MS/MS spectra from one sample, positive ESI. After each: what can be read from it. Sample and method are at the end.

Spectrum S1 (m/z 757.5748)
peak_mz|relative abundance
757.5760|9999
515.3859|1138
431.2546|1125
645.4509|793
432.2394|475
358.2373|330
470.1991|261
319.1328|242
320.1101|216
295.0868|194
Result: Candidate ion formulas, none certain: C45H77N2O7+ (score 0.17, explains 84%). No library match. tR 7.0 min.

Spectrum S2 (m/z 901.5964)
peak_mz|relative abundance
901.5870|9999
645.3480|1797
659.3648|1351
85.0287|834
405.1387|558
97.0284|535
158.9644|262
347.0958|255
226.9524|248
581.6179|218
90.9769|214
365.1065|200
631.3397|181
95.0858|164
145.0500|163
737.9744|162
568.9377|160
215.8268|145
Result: Fragments with one fitting formula: 145.0500 C6H9O4+, 97.0284 C5H5O2+, 95.0858 C7H11+, 85.0287 C4H5O2+. No formula scored well. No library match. tR 7.7 min.

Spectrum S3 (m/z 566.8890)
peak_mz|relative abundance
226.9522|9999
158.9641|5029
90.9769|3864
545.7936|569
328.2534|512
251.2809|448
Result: Likely inorganic or metal-containing ion. tR 6.9 min.

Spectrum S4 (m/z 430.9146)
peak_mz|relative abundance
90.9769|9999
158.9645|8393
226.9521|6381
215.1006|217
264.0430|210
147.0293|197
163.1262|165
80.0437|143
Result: Likely salt cluster ion: C6H6O12Na7+. tR 7.5 min.

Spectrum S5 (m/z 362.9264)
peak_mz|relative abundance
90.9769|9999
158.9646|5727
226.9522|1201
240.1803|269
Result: Likely salt cluster ion: C5H5O10Na6+. tR 6.8 min.

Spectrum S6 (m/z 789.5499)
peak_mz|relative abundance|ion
789.5500|9999|C44H78NaO10+ precursor
279.0864|2807|C14H15O6+
233.0815|2695|C13H13O4+
297.0967|2391|C14H17O7+
261.0757|1875|C14H13O5+
251.0918|1308|C13H15O5+
205.0861|1121|C12H13O3+
187.0752|958|C12H11O2+
729.5287|952|C42H74NaO8+
207.1024|741|C12H15O3+
189.0912|721|C12H13O2+
617.4077|555|
217.0857|516|C13H13O3+
215.0707|496|C13H11O3+
159.0807|467|C11H11O+
505.2772|369|C26H42NaO8+
161.0965|307|C11H13O+
177.0919|306|C11H13O2+
Result: Ion formula probably C44H78NaO10+. tR 7.3 min.

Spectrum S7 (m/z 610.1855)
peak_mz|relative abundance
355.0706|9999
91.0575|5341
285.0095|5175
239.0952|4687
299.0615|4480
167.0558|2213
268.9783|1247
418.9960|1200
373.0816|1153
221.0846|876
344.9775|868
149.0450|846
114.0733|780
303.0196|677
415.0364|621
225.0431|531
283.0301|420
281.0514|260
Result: Likely siloxane background ion. tR 7.4 min.

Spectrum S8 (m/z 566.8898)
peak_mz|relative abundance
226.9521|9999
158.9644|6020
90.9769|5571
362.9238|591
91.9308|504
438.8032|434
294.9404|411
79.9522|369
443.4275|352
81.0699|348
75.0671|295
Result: Likely inorganic or metal-containing ion. tR 7.7 min.

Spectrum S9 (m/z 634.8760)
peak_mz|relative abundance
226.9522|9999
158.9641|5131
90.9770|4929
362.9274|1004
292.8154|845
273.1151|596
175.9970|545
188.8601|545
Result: Likely inorganic or metal-containing ion. tR 6.9 min.

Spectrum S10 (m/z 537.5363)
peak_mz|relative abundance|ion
282.2791|9999|C18H36NO+
281.2950|3552|C18H37N2+
299.3053|3152|C18H39N2O+
537.5365|826|C34H69N2O2+ precursor
254.2487|146|
310.3072|117|
Result: Likely N-[2-(hexadecanoylamino)ethyl]hexadecanamide, CCCCCCCCCCCCCCCC(=O)NCCNC(=O)CCCCCCCCCCCCCCC or a close isomer (C34H68N2O2, [M+H]+). Likely class: Fatty Acyls. tR 7.1 min.
Structure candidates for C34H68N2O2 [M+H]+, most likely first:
- N-[2-(hexadecanoylamino)ethyl]hexadecanamide, CCCCCCCCCCCCCCCC(=O)NCCNC(=O)CCCCCCCCCCCCCCC: 0.73
- 2-hexyl-N-[2-(2-hexyldecanoylamino)ethyl]decanamide, CCCCCCCCC(CCCCCC)C(=O)NCCNC(=O)C(CCCCCC)CCCCCCCC: 0.04
- none of these: 0.23

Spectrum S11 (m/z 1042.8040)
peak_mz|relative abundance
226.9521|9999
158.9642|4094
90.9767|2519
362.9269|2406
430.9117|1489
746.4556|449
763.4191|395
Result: Likely salt cluster ion: C15H11O26F6Na14+. tR 7.5 min.

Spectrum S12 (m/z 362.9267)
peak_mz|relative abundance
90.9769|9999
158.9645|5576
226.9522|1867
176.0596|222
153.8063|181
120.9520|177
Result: Likely inorganic or metal-containing ion. tR 7.6 min.

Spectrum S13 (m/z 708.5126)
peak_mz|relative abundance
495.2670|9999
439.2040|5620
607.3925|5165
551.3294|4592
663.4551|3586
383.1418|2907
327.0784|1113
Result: Neutral losses: C2H7N to 663.4551. Candidate ion formulas, none certain: C44H71NO4P+ (score 0.19, explains 100%). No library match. tR 7.7 min.

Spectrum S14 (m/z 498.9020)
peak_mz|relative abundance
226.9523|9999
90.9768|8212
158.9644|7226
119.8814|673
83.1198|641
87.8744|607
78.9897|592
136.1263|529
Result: Likely salt cluster ion: C7H3O10F6Na6+. tR 6.9 min.

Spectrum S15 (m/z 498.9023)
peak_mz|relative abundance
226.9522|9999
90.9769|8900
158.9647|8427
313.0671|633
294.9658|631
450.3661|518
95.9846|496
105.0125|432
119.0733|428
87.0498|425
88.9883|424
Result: Likely salt cluster ion: C7H3O10F6Na6+. tR 7.5 min.

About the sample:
Source: Bacillus subtilis
Instrument: Q Exactive
Study design: Non-targeted metabolomics compares extracts of Bacillus subtilis wild type and a surfactin (srf) knockout mutant. Data were processed with MZmine2 and Ion Identity Networking to group adducts and related ions.
Genotype: surfactin (srf) cluster knockout
Study: IIN - Bacillus subtilis delta-SRF
MassIVE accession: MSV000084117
